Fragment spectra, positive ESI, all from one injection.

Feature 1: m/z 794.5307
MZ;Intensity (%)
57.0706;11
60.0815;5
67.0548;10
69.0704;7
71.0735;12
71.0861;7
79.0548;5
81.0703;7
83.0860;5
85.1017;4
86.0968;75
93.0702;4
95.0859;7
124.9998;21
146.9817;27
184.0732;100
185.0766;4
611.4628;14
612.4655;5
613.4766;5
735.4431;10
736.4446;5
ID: Ion formula probably C44H77NO9P+. Another ion of the same compound would help confirm this. Confidence 0.61. RT 3.5 min.
Annotated peaks: m/z 57.0706 C4H9+; m/z 60.0815 C3H10N+; m/z 67.0548 C5H7+; m/z 69.0704 C5H9+; m/z 71.0861 C5H11+; m/z 79.0548 C6H7+; m/z 81.0703 C6H9+; m/z 83.0860 C6H11+; m/z 85.1017 C6H13+; m/z 86.0968 C5H12N+; m/z 93.0702 C7H9+; m/z 95.0859 C7H11+; m/z 124.9998 C2H6O4P+; m/z 184.0732 C5H15NO4P+; m/z 613.4766 C39H66O3P+

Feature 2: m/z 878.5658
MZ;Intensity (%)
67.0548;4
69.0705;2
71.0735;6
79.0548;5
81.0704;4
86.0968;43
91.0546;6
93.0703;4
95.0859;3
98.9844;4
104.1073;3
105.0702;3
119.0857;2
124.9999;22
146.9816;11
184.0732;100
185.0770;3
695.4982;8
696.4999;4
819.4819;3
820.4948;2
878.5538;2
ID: Ion formula probably C50H82NNaO8P+. Confidence 0.53. RT 3.8 min.
Annotated peaks: m/z 67.0548 C5H7+; m/z 79.0548 C6H7+; m/z 86.0968 C5H12N+; m/z 91.0546 C7H7+; m/z 146.9816 C2H5NaO4P+

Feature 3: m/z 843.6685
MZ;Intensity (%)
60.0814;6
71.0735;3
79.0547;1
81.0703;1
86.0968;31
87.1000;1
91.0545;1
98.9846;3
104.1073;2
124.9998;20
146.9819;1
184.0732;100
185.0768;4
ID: Ion formula probably C48H93NO8P+. The selected precursor is its M+1 isotope peak. Confidence 0.52. RT 4.0 min.

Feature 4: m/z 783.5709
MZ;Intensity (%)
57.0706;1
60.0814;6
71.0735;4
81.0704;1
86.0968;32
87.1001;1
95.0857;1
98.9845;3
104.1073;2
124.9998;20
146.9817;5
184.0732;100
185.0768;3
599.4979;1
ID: Ion formula probably C42H82NNaO8P+. The selected precursor is its M+1 isotope peak. Confidence 0.86. RT 4.3 min.

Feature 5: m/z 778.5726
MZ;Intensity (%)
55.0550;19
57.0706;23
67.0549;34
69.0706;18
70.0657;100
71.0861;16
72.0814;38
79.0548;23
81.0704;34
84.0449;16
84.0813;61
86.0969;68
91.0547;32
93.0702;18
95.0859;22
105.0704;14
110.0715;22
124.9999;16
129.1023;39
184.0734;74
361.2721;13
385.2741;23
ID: By mass alone: 110.0715 C5H8N3+, 105.0704 C8H9+, 95.0859 C7H11+, 93.0702 C7H9+, 91.0547 C7H7+, 86.0969 C5H12N+, 84.0813 C5H10N+, 84.0449 C4H6NO+, 81.0704 C6H9+, 79.0548 C6H7+, 72.0814 C4H10N+, 71.0861 C5H11+, 70.0657 C4H8N+, 69.0706 C5H9+, 67.0549 C5H7+, 57.0706 C4H9+, 55.0550 C4H7+. RT 5.9 min.

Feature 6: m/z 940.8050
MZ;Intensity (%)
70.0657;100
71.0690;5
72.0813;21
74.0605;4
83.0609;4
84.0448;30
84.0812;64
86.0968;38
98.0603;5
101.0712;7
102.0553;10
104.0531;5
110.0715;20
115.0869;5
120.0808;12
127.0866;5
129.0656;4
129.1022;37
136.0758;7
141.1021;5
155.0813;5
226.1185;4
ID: By mass alone: 120.0808 C8H10N+, 115.0869 C5H11N2O+, 110.0715 C5H8N3+, 102.0553 C4H8NO2+, 101.0712 C4H9N2O+, 98.0603 C5H8NO+, 86.0968 C5H12N+, 84.0812 C5H10N+, 84.0448 C4H6NO+, 72.0813 C4H10N+, 70.0657 C4H8N+. RT 6.1 min.

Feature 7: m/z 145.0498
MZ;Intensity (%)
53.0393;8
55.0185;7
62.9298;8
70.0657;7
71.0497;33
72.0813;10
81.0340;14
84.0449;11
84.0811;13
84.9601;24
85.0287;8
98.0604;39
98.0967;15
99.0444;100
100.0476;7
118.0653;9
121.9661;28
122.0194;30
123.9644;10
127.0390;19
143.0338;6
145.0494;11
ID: Neutral losses: H2O to 127.0390, CH2O2 to 99.0444, CH2O2 + H2O to 81.0340, C2H2O3 to 71.0497. By mass alone: 99.0444 C5H7O2+, 85.0287 C4H5O2+, 84.0449 C4H6NO+, 81.0340 C5H5O+, 71.0497 C4H7O+, 55.0185 C3H3O+, 53.0393 C4H5+. RT 7.5 min.

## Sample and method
Organism or sample type: Mus musculus
Acquired on: Q Exactive Plus
Sample metadata: material: large intestine tissue; intestine segment position: A; treatment: vehicle; time: 10 days of treatment; health: acute Chagas disease (T. cruzi infected)
Dataset: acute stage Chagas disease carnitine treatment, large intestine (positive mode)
